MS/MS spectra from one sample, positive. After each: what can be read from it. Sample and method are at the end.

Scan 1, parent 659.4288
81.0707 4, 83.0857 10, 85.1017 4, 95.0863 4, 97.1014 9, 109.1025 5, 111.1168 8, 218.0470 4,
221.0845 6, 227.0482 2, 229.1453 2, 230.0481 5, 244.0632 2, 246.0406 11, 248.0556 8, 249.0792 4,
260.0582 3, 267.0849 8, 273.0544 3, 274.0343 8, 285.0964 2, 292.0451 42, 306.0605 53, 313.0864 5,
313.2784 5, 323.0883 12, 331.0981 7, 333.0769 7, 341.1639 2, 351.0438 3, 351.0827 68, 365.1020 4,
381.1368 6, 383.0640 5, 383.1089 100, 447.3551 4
Tentative composition C37H64KO7+. This ion alone may not settle the call. Some main peaks are unassigned, so the spectrum may be mixed. RT 358 s.

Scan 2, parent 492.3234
109.1019 1, 251.0227 2, 251.0465 46 <C12H12O4P+>, 252.0497 7, 307.0772 3, 307.1087 59 <C16H20O4P+>, 308.1117 11, 363.1723 100 <C20H28O4P+>,
364.1755 27, 365.1399 1, 365.1843 4, 419.2349 39 <C24H36O4P+ (loss of C4H11N)>, 420.2377 14, 421.2481 1, 475.2986 14 <C28H44O4P+ (loss of NH3)>, 476.3098 5
[M+NH4]+ of C28H43O4P; best candidate, uncertain: bis(2,4-ditert-butylphenyl) hydrogen phosphate, CC(C)(C)c1ccc(OP(=O)(O)Oc2ccc(C(C)(C)C)cc2C(C)(C)C)c(C(C)(C)C)c1. Confidence 0.64. RT 358 s.
Ranked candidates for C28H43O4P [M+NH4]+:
bis(2,4-ditert-butylphenyl) hydrogen phosphate, CC(C)(C)c1ccc(OP(=O)(O)Oc2ccc(C(C)(C)C)cc2C(C)(C)C)c(C(C)(C)C)c1 (0.64)
bis(2,6-ditert-butylphenyl) hydrogen phosphate, CC(C)(C)c1cccc(C(C)(C)C)c1OP(=O)(O)Oc1c(C(C)(C)C)cccc1C(C)(C)C (0.04)
bis(3,5-ditert-butylphenyl) hydrogen phosphate, CC(C)(C)c1cc(OP(=O)(O)Oc2cc(C(C)(C)C)cc(C(C)(C)C)c2)cc(C(C)(C)C)c1 (0.03)
not listed (0.29)

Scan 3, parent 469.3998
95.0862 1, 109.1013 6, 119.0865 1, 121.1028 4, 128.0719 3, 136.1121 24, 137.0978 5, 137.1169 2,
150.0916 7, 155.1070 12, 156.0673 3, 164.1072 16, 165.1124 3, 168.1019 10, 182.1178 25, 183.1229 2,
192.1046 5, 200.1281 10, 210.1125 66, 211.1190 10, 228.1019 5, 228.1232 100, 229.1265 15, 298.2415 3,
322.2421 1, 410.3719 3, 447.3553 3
By mass alone: 155.1070 C9H15O2+, 136.1121 C9H14N+, 109.1013 C8H13+. Candidate ion formulas, none certain: C27H53N2O4+, score 0.43. RT 359 s.

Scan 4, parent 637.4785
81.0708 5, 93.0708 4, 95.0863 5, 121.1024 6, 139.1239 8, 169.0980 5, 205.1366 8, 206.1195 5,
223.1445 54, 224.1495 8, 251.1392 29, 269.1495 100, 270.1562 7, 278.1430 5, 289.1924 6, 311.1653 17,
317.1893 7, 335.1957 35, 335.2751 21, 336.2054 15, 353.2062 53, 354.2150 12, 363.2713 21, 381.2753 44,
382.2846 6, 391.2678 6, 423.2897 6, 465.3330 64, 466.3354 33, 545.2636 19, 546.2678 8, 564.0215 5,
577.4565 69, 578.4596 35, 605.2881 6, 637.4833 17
Losses from the precursor: C2H4O2 to 577.4565. By mass alone: 139.1239 C8H15N2+, 95.0863 C7H11+. RT 359 s.

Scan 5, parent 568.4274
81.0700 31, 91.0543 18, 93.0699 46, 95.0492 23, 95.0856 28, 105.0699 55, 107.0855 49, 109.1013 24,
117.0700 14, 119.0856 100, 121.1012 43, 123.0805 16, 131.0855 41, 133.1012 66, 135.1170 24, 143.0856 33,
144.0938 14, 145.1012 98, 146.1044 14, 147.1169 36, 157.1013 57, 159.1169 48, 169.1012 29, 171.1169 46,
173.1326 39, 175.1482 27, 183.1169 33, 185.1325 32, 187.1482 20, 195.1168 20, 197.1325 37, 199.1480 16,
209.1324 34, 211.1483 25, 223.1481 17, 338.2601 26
By mass alone: 173.1326 C13H17+, 171.1169 C13H15+, 169.1012 C13H13+, 159.1169 C12H15+, 157.1013 C12H13+, 147.1169 C11H15+, 145.1012 C11H13+, 143.0856 C11H11+, 135.1170 C10H15+, 133.1012 C10H13+, 131.0855 C10H11+, 119.0856 C9H11+, 117.0700 C9H9+, 109.1013 C8H13+, 107.0855 C8H11+, 105.0699 C8H9+, 95.0856 C7H11+, 93.0699 C7H9+, 91.0543 C7H7+, 81.0700 C6H9+. Commonly read as 91.0543 (benzyl or tropylium), though other structures fit. Candidate ion formulas, none certain: C36H59NO2P+, score 0.09. RT 359 s.

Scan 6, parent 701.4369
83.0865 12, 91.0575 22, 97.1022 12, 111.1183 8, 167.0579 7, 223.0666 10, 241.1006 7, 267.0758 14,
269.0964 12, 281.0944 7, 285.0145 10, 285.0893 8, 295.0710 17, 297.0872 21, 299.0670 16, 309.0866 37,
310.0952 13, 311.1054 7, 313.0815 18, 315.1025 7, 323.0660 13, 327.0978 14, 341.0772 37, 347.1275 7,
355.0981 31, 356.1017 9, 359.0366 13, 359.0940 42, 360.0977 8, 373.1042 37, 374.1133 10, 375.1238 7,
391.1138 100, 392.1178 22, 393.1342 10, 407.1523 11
By mass alone: 97.1022 C7H13+, 83.0865 C6H11+. RT 360 s.

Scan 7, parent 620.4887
79.0545 37 <C6H7+>, 81.0701 100 <C6H9+>, 83.0857 37 <C6H11+>, 91.0544 24 <C7H7+>, 93.0699 59 <C7H9+>, 95.0856 42 <C7H11+>, 97.1013 57 <C7H13+>, 105.0700 35 <C8H9+>,
107.0855 67 <C8H11+>, 109.1012 41 <C8H13+>, 117.0713 20, 119.0856 54 <C9H11+>, 121.1012 50, 125.0961 86 <C8H13O+>, 131.0855 27 <C10H11+>, 133.1012 45 <C10H13+>,
135.0805 36 <C9H11O+>, 135.1185 34, 145.1012 40 <C11H13+>, 147.0805 20 <C10H11O+>, 147.1171 34 <C11H15+>, 149.0983 25, 153.0911 19 <C9H13O2+>, 159.1169 25 <C12H15+>,
163.1119 40 <C11H15O+>, 203.1276 41 <C10H19O4+>, 273.1842 31 <C18H25O2+>, 274.1930 37 <C18H26O2+•>, 275.2000 67 <C18H27O2+>, 277.2162 59 <C18H29O2+>, 291.1995 37 <C21H25N+•>, 292.1983 46,
305.2104 44 <C19H29O3+>, 306.2142 51, 307.2228 27, 309.2417 21 <C19H33O3+>
Tentative composition C37H66NO6+. Confidence 0.56. RT 360 s.

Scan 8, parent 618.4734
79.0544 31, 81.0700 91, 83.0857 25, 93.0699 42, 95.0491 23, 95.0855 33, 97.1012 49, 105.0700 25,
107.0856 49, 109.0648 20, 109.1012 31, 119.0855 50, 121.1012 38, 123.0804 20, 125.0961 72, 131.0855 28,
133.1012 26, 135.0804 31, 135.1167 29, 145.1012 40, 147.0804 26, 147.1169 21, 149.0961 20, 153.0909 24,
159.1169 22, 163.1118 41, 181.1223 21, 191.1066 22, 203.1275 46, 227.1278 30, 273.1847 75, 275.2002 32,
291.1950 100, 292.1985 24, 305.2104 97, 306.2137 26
Candidate ion formulas, none certain: C37H64NO6+, score 0.70. Top candidate: [M+NH4]+ of C37H60O6. Assuming C37H64NO6+: assigned ions: 305.2104 C19H29O3+, 291.1950 C18H27O3+, 275.2002 C18H27O2+, 273.1847 C18H25O2+, 227.1278 C12H19O4+, 203.1275 C10H19O4+, 191.1066 C12H15O2+, 181.1223 C11H17O2+, 163.1118 C11H15O+, 159.1169 C12H15+, 153.0909 C9H13O2+, 149.0961 C10H13O+, 147.1169 C11H15+, 147.0804 C10H11O+, 145.1012 C11H13+, 135.1167 C10H15+, 135.0804 C9H11O+, 133.1012 C10H13+, 131.0855 C10H11+, 125.0961 C8H13O+, 123.0804 C8H11O+, 119.0855 C9H11+, 109.1012 C8H13+, 109.0648 C7H9O+, 107.0856 C8H11+, 105.0700 C8H9+, 97.1012 C7H13+, 95.0855 C7H11+, 95.0491 C6H7O+, 93.0699 C7H9+, 83.0857 C6H11+, 81.0700 C6H9+, 79.0544 C6H7+. RT 361 s.

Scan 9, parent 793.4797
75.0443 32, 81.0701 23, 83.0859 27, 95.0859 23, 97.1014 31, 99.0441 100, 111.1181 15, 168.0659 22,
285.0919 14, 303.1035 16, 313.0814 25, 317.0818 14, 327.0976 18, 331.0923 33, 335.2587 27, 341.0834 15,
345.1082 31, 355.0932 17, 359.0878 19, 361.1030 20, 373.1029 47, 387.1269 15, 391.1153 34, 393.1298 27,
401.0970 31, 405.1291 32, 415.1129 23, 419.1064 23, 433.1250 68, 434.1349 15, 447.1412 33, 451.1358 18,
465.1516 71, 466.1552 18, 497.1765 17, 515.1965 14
By mass alone: 97.1014 C7H13+, 95.0859 C7H11+, 83.0859 C6H11+, 81.0701 C6H9+, 75.0443 C3H7O2+. RT 361 s.

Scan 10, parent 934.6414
83.0493 25 <C5H7O+>, 107.0492 28 <C7H7O+ hydroxybenzyl>, 149.0598 21 <C9H9O2+>, 159.0806 6 <C11H11O+>, 163.1118 57 <C11H15O+>, 164.1151 6, 205.1225 8 <C13H17O2+>, 219.1745 53 <C15H23O+ (*Cc1cc(C(C)(C)C)c(O)c(C(C)(C)C)c1)>,
220.1780 8, 267.1223 8 <C14H19O5+>, 309.1321 5 <C16H21O6+>, 365.1959 5 <C20H29O6+>, 415.1752 100 <C23H27O7+>, 416.1786 25, 471.2378 72 <C27H35O7+>, 472.2411 22,
527.3005 69 <C31H43O7+>, 528.3038 25, 529.3083 3, 563.2277 22, 564.2313 10, 581.2390 23 <C32H37O10+>, 582.2407 8, 583.3632 9 <C35H51O7+>,
584.3660 3, 619.2905 16, 620.2933 7, 637.3006 17 <C36H45O10+>, 638.3041 8, 639.4242 5 <C39H59O7+>, 675.3524 17, 676.3574 9,
693.3638 7 <C40H53O10+>, 694.3663 4, 731.4160 16, 732.4197 8
[M+NH4]+ of C56H84O10, probably CC(C)(C)c1cc(CCC(=O)OCC(CO)(COC(=O)CCc2cc(C(C)(C)C)c(O)c(C(C)(C)C)c2)COC(=O)CCc2cc(C(C)(C)C)c(O)c(C(C)(C)C)c2)cc(C(C)(C)C)c1O. Confidence 0.75. RT 362 s.
Ranked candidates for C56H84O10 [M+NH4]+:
CC(C)(C)c1cc(CCC(=O)OCC(CO)(COC(=O)CCc2cc(C(C)(C)C)c(O)c(C(C)(C)C)c2)COC(=O)CCc2cc(C(C)(C)C)c(O)c(C(C)(C)C)c2)cc(C(C)(C)C)c1O (0.75)
not listed (0.25)

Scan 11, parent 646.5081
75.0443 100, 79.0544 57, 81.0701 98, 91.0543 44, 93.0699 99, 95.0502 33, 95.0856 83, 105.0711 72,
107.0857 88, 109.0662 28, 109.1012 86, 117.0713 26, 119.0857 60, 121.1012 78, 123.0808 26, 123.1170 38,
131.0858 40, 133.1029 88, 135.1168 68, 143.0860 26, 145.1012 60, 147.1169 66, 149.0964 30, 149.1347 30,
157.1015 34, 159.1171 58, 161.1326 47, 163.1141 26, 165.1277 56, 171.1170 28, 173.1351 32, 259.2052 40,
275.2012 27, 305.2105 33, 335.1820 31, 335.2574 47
By mass alone: 171.1170 C13H15+, 161.1326 C12H17+, 159.1171 C12H15+, 157.1015 C12H13+, 149.0964 C10H13O+, 147.1169 C11H15+, 145.1012 C11H13+, 143.0860 C11H11+, 135.1168 C10H15+, 131.0858 C10H11+, 123.1170 C9H15+, 123.0808 C8H11O+, 119.0857 C9H11+, 109.1012 C8H13+, 107.0857 C8H11+, 95.0856 C7H11+, 95.0502 C6H7O+, 93.0699 C7H9+, 91.0543 C7H7+, 81.0701 C6H9+, 79.0544 C6H7+, 75.0443 C3H7O2+. Commonly read as 91.0543 (benzyl or tropylium), though other structures fit. RT 363 s.

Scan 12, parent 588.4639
79.0545 18 <C6H7+>, 81.0701 41 <C6H9+>, 83.0857 16 <C6H11+>, 91.0543 16 <C7H7+>, 93.0700 27 <C7H9+>, 95.0492 12 <C6H7O+>, 95.0856 26 <C7H11+>, 105.0699 24 <C8H9+>,
107.0856 24 <C8H11+>, 109.0649 16 <C7H9O+>, 109.1013 18 <C8H13+>, 117.0699 8 <C9H9+>, 119.0856 27 <C9H11+>, 121.1013 26, 123.1169 8 <C9H15+>, 131.0856 15 <C10H11+>,
133.1012 27 <C10H13+>, 135.0806 8 <C9H11O+>, 135.1170 16 <C10H15+>, 145.1013 23 <C11H13+>, 147.1169 28 <C11H15+>, 149.0963 15 <C10H13O+>, 149.1327 10 <C11H17+>, 159.1170 15 <C12H15+>,
161.1327 11 <C12H17+>, 163.1119 16 <C11H15O+>, 165.1276 9 <C11H17O+>, 171.1192 7, 173.1325 11 <C13H17+>, 223.1332 9 <C13H19O3+>, 239.1793 11 <C18H23+>, 257.1900 15 <C18H25O+>,
261.2208 15 <C18H29O+>, 275.2003 100 <C18H27O2+>, 276.2035 23, 293.2108 33 <C18H29O3+>
Tentative composition C36H62NO5+. Confidence 0.59. RT 363 s.

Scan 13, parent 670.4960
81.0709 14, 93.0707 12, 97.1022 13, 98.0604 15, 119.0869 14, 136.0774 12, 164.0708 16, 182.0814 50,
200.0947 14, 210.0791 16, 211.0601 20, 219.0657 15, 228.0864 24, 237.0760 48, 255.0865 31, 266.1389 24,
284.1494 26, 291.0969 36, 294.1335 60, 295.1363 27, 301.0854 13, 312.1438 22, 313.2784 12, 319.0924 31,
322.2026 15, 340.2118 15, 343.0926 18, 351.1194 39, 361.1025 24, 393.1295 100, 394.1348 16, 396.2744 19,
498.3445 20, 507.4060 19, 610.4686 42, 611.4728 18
By mass alone: 98.0604 C5H8NO+, 97.1022 C7H13+, 93.0707 C7H9+, 81.0709 C6H9+. RT 364 s.

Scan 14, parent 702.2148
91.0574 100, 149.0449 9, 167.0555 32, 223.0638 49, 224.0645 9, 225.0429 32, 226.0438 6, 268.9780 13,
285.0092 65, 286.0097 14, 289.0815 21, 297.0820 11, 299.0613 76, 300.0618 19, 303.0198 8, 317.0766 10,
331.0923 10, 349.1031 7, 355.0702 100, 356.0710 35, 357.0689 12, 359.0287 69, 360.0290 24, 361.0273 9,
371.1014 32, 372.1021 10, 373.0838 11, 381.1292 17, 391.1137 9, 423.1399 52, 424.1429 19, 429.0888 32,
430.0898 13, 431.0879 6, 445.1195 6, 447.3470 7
Likely siloxane background ion. Confidence 0.95. RT 364 s.

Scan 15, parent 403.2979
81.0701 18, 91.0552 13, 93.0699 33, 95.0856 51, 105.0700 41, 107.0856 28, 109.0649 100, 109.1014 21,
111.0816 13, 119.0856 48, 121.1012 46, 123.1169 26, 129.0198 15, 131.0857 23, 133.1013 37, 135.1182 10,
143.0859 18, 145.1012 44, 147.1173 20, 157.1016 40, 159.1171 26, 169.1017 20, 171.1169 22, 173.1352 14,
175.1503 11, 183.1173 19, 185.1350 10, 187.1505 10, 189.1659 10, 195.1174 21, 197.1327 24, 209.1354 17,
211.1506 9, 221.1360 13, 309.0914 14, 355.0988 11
By mass alone: 171.1169 C13H15+, 169.1017 C13H13+, 159.1171 C12H15+, 157.1016 C12H13+, 147.1173 C11H15+, 145.1012 C11H13+, 143.0859 C11H11+, 133.1013 C10H13+, 131.0857 C10H11+, 123.1169 C9H15+, 119.0856 C9H11+, 109.1014 C8H13+, 107.0856 C8H11+, 105.0700 C8H9+, 95.0856 C7H11+, 93.0699 C7H9+, 91.0552 C7H7+, 81.0701 C6H9+. Candidate ion formulas, none certain: C29H39O+, score 0.28; C22H44O4P+, score 0.19; C24H39N2O3+, score 0.16. RT 365 s.

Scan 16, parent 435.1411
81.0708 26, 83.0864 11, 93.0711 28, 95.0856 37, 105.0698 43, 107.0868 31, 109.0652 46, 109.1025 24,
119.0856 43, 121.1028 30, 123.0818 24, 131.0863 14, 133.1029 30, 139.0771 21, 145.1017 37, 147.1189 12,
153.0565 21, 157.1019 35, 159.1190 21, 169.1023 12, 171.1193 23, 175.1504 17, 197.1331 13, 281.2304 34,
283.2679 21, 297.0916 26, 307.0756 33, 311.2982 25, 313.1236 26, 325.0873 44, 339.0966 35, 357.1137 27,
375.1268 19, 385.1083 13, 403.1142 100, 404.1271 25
Losses from the precursor: CH4O to 403.1142. By mass alone: 169.1023 C13H13+, 157.1019 C12H13+, 145.1017 C11H13+, 131.0863 C10H11+, 119.0856 C9H11+, 109.0652 C7H9O+, 105.0698 C8H9+, 95.0856 C7H11+, 83.0864 C6H11+, 81.0708 C6H9+. RT 365 s.

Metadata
Organism: Zea mays with Bacillus subtilis
Instrument: Q-Exactive
Study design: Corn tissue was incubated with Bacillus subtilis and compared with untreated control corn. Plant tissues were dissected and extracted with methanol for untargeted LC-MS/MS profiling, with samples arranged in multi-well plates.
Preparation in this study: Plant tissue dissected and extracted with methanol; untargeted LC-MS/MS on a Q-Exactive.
Material: corn plant tissue
Treatment: Bacillus subtilis inoculation
Extract: methanol
Dataset: Corn-Bacillus Interaction V
